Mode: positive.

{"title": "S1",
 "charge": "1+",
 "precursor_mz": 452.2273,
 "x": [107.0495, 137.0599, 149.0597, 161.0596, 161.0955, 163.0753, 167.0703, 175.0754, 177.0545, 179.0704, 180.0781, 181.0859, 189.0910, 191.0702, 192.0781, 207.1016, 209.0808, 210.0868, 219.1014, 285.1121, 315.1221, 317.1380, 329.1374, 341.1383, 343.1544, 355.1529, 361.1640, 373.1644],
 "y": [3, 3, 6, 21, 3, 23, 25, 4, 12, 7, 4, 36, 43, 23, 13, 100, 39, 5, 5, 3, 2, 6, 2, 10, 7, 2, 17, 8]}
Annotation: Likely formula C23H30O8 ([M+NH4]+, ion C23H34NO8+). Observed at 3.6 min.
Peaks:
  m/z 149.0597 C9H9O2+
  m/z 161.0596 C10H9O2+
  m/z 163.0753 C10H11O2+
  m/z 167.0703 C9H11O3+
  m/z 175.0754 C11H11O2+
  m/z 177.0545 C10H9O3+
  m/z 179.0704 C10H11O3+
  m/z 181.0859 C10H13O3+
  m/z 189.0910 C12H13O2+
  m/z 191.0702 C11H11O3+
  m/z 192.0781 C11H12O3+•
  m/z 207.1016 C12H15O3+
  m/z 209.0808 C11H13O4+
  m/z 219.1014 C13H15O3+
  m/z 317.1380 C18H21O5+ (C5H13NO3 lost)
  m/z 341.1383 C20H21O5+ (C3H13NO3 lost)
  m/z 343.1544 C20H23O5+ (C3H11NO3 lost)
  m/z 361.1640 C20H25O6+ (C3H9NO2 lost)
  m/z 373.1644 C21H25O6+ (C2H9NO2 lost)

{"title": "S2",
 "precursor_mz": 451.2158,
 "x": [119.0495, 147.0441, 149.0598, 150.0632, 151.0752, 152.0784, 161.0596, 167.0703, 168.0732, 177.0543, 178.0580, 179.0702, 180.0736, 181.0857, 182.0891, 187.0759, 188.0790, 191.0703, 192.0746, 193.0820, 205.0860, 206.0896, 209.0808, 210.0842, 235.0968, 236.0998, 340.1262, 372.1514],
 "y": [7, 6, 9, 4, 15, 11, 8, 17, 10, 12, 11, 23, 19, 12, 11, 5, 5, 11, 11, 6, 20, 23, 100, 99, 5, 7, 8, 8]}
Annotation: Ion formula probably C23H32NO8+. The selected precursor is its M+1 isotope peak. Observed at 3.6 min.

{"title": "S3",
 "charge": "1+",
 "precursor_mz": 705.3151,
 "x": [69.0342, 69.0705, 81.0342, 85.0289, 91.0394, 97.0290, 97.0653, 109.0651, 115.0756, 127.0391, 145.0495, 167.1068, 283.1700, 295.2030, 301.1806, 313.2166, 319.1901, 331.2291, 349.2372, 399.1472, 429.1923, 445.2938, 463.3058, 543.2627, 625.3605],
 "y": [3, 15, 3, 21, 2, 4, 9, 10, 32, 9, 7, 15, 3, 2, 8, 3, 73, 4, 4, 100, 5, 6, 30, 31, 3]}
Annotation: Ion formula probably C33H53O14S+. This ion alone may not settle the call. Observed at 4.3 min.
Peaks:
  m/z 69.0705 C5H9+
  m/z 85.0289 C4H5O2+
  m/z 97.0290 C5H5O2+
  m/z 97.0653 C6H9O+
  m/z 109.0651 C7H9O+
  m/z 115.0756 C6H11O2+
  m/z 127.0391 C6H7O3+
  m/z 145.0495 C6H9O4+
  m/z 167.1068 C10H15O2+
  m/z 301.1806 C19H25O3+
  m/z 319.1901 C19H27O4+
  m/z 331.2291 C18H35O3S+
  m/z 349.2372 C21H33O4+
  m/z 399.1472 C19H27O7S+
  m/z 429.1923 C21H33O7S+
  m/z 463.3058 C27H43O6+
  m/z 543.2627 C27H43O9S+ (C6H10O5 lost)

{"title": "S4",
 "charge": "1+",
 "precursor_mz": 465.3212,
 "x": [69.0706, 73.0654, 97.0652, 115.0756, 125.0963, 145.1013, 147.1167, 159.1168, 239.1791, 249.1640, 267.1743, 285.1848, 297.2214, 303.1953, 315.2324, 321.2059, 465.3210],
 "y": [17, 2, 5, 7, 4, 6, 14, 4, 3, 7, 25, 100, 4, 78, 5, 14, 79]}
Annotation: Composition C27H45O6+; not identified further. Possibly formed in the source. Observed at 4.8 min.

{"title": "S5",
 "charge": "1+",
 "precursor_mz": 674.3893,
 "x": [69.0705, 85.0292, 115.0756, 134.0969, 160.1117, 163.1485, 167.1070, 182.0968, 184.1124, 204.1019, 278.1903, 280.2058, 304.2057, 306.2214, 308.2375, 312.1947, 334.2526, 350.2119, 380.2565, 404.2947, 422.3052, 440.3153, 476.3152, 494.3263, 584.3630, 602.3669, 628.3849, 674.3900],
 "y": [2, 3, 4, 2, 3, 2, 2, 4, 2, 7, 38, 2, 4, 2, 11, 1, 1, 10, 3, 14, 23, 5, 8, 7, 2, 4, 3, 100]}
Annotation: Neutral losses: C6H12O6 to 494.3263. Tentative formulas, best first: C37H56NO10+ 0.70; C30H61NO13P+ 0.11. If C37H56NO10+: assigned ions: 628.3849 C36H54NO8+, 602.3669 C34H52NO8+, 494.3263 C31H44NO4+, 476.3152 C31H42NO3+, 440.3153 C28H42NO3+, 422.3052 C28H40NO2+, 404.2947 C28H38NO+, 350.2119 C23H28NO2+, 308.2375 C22H30N+, 306.2214 C22H28N+, 304.2057 C22H26N+, 280.2058 C20H26N+, 278.1903 C20H24N+, 204.1019 C12H14NO2+, 184.1124 C13H14N+, 182.0968 C13H12N+, 167.1070 C10H15O2+, 163.1485 C12H19+, 160.1117 C11H14N+, 134.0969 C9H12N+, 115.0756 C6H11O2+, 85.0292 C4H5O2+, 69.0705 C5H9+. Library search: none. Observed at 4.8 min.

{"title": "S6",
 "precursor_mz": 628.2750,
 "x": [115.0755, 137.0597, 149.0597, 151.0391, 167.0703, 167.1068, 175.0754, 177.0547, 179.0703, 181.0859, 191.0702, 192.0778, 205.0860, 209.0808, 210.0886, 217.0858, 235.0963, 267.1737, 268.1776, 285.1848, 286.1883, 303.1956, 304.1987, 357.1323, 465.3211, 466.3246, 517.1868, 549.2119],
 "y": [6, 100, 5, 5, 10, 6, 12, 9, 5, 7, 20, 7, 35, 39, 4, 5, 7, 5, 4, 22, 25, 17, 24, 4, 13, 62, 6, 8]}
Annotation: Likely formula C33H38O11 ([M+NH4]+, ion C33H42NO11+). Observed at 4.8 min.
Peaks:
  m/z 115.0755 C6H11O2+
  m/z 137.0597 C8H9O2+
  m/z 149.0597 C9H9O2+
  m/z 151.0391 C8H7O3+
  m/z 167.0703 C9H11O3+
  m/z 167.1068 C10H15O2+
  m/z 175.0754 C11H11O2+
  m/z 177.0547 C10H9O3+
  m/z 179.0703 C10H11O3+
  m/z 181.0859 C10H13O3+
  m/z 191.0702 C11H11O3+
  m/z 205.0860 C12H13O3+
  m/z 209.0808 C11H13O4+
  m/z 217.0858 C13H13O3+
  m/z 235.0963 C13H15O4+
  m/z 267.1737 C19H23O+
  m/z 285.1848 C19H25O2+
  m/z 303.1956 C19H27O3+
  m/z 357.1323 C20H21O6+
  m/z 517.1868 C30H29O8+ (C3H13NO3 lost)
  m/z 549.2119 C31H33O9+ (C2H9NO2 lost)

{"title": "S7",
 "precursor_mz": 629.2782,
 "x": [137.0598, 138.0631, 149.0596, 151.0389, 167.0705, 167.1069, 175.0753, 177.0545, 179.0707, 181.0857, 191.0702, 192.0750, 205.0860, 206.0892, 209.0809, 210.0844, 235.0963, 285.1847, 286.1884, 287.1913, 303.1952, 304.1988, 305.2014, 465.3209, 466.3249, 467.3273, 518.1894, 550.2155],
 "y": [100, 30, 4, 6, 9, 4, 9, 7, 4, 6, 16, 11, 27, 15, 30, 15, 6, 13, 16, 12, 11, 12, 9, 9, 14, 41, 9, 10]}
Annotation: Likely formula C33H38O11 ([M+NH4]+, ion C33H42NO11+). The selected precursor is its M+1 isotope peak. Observed at 4.8 min.

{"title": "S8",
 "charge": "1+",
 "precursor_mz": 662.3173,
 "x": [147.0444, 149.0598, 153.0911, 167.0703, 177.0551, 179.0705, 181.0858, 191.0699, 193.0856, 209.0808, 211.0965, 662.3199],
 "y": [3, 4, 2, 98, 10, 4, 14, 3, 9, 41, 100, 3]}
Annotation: Ion formula probably C34H48NO12+. Observed at 4.8 min.
Peaks:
  m/z 149.0598 C9H9O2+
  m/z 167.0703 C9H11O3+
  m/z 177.0551 C10H9O3+
  m/z 179.0705 C10H11O3+
  m/z 181.0858 C10H13O3+
  m/z 193.0856 C11H13O3+
  m/z 209.0808 C11H13O4+
  m/z 211.0965 C11H15O4+
  m/z 662.3199 C34H48NO12+ precursor

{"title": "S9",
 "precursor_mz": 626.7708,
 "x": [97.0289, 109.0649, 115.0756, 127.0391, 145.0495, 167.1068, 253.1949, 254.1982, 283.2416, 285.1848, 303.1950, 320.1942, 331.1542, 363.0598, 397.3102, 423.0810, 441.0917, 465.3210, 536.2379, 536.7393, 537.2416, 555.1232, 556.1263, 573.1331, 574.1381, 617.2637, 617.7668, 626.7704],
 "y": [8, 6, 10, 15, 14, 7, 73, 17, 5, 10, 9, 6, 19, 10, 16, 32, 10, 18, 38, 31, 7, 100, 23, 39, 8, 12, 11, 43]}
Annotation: Low-mass fragments fit 127.0391 C6H7O3+, 115.0756 C6H11O2+, 109.0649 C7H9O+, 97.0289 C5H5O2+. Formula: undetermined. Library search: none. Observed at 5.0 min.

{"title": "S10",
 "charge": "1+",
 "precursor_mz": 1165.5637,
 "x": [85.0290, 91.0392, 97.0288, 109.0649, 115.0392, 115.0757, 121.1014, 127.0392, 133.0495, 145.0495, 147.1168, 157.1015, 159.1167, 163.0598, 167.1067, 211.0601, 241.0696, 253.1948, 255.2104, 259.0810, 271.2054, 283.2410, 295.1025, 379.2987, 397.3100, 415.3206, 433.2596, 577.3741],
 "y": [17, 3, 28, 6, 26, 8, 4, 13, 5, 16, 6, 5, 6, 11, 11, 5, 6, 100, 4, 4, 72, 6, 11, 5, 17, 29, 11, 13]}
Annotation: [M+H]+ of C55H88O26; a weak lead is CC1CCC2(OC1)OC1CC3C4CC=C5CC(OC6OC(CO)C(OC7OC(CO)C(O)C(OC8OCC(O)C(O)C8O)C7OC7OC(CO)C(O)C(OC8OCC(O)C(O)C8O)C7O)C(O)C6O)CCC5(C)C4CCC3(C)C1C2C or something close to it. Class: Steroids and steroid derivatives. Observed at 5.0 min.
Peaks:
  m/z 85.0290 C4H5O2+
  m/z 97.0288 C5H5O2+
  m/z 109.0649 C7H9O+
  m/z 115.0392 C5H7O3+
  m/z 115.0757 C6H11O2+
  m/z 127.0392 C6H7O3+
  m/z 133.0495 C5H9O4+
  m/z 145.0495 C6H9O4+
  m/z 147.1168 C11H15+
  m/z 157.1015 C12H13+
  m/z 159.1167 C12H15+
  m/z 163.0598 C6H11O5+
  m/z 167.1067 C10H15O2+
  m/z 211.0601 C10H11O5+
  m/z 241.0696 C11H13O6+
  m/z 253.1948 C19H25+
  m/z 259.0810 C11H15O7+
  m/z 271.2054 C19H27O+
  m/z 283.2410 C21H31+
  m/z 295.1025 C11H19O9+
  m/z 379.2987 C27H39O+
  m/z 397.3100 C27H41O2+
  m/z 415.3206 C27H43O3+
  m/z 433.2596 C25H37O6+

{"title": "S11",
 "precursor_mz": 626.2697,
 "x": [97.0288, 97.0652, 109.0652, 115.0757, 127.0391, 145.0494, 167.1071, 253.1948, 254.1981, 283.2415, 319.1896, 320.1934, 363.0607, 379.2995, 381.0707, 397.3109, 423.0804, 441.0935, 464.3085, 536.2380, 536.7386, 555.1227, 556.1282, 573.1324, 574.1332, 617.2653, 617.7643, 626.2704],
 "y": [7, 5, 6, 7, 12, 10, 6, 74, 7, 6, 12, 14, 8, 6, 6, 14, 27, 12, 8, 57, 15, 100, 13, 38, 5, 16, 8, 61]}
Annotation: Low-mass fragments fit 127.0391 C6H7O3+, 115.0757 C6H11O2+, 109.0652 C7H9O+, 97.0652 C6H9O+, 97.0288 C5H5O2+. Formula: undetermined. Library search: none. Observed at 5.2 min.

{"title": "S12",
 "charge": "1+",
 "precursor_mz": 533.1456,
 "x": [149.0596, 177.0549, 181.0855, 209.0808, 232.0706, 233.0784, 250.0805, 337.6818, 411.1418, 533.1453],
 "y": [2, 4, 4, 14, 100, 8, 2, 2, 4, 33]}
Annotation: Tentative formulas, best first: C24H30NaO10S+ 0.10. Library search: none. Observed at 5.3 min.

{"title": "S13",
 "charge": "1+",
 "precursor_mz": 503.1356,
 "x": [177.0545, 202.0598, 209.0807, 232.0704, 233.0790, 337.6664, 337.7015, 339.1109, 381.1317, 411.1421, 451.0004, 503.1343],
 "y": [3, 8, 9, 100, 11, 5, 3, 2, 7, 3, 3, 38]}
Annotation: Tentative formulas, best first: C23H28NaO9S+ 0.16. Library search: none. Observed at 5.4 min.

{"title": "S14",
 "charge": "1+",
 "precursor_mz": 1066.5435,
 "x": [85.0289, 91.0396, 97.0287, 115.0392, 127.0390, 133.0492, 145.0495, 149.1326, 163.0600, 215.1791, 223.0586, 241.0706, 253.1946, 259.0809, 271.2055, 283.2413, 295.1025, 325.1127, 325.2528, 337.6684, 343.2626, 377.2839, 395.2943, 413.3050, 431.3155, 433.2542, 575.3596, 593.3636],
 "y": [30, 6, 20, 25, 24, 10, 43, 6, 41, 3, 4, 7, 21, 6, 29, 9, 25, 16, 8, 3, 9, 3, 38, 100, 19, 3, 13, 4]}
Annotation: [M+NH4]+ of C50H80O23; a weak lead is Terrestrosin D, CC1CCC2(OC1)OC1CC3C4CCC5CC(OC6OC(CO)C(OC7OC(CO)C(O)C(OC8OCC(O)C(O)C8O)C7OC7OC(CO)C(O)C(O)C7O)C(O)C6O)CCC5(C)C4CC(=O)C3(C)C1C2C or something close to it. Class: Steroids and steroid derivatives. Observed at 5.9 min.
Peaks:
  m/z 85.0289 C4H5O2+
  m/z 91.0396 C3H7O3+
  m/z 97.0287 C5H5O2+
  m/z 115.0392 C5H7O3+
  m/z 127.0390 C6H7O3+
  m/z 133.0492 C5H9O4+
  m/z 145.0495 C6H9O4+
  m/z 149.1326 C11H17+
  m/z 163.0600 C6H11O5+
  m/z 241.0706 C11H13O6+
  m/z 253.1946 C19H25+
  m/z 259.0809 C11H15O7+
  m/z 271.2055 C19H27O+
  m/z 283.2413 C21H31+
  m/z 295.1025 C11H19O9+
  m/z 325.1127 C12H21O10+
  m/z 325.2528 C23H33O+
  m/z 343.2626 C23H35O2+
  m/z 395.2943 C27H39O2+
  m/z 413.3050 C27H41O3+
  m/z 431.3155 C27H43O4+

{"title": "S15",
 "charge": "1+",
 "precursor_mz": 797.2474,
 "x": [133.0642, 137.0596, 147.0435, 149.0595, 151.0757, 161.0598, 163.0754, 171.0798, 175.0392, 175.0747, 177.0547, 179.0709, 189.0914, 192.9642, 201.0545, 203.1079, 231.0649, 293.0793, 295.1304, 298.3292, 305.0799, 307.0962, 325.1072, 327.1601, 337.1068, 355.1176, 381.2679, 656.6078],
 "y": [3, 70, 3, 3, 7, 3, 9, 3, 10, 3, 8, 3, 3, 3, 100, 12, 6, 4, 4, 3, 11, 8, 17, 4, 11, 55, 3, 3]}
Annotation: Ion formula probably C36H45O20+. A better scan would help confirm this. Observed at 6.0 min.
Peaks:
  m/z 137.0596 C8H9O2+
  m/z 151.0757 C9H11O2+
  m/z 163.0754 C10H11O2+
  m/z 175.0392 C10H7O3+
  m/z 177.0547 C10H9O3+
  m/z 201.0545 C12H9O3+
  m/z 231.0649 C13H11O4+
  m/z 305.0799 C19H13O4+
  m/z 307.0962 C19H15O4+
  m/z 325.1072 C19H17O5+
  m/z 337.1068 C20H17O5+
  m/z 355.1176 C20H19O6+

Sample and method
Sample origin: Clivia miniata
Acquired on: Orbitrap Fusion
Study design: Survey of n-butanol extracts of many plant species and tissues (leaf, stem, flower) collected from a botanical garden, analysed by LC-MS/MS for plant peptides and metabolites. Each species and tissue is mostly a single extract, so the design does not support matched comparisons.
Setting: botanical garden, adult live plants
Material: leaf
Title: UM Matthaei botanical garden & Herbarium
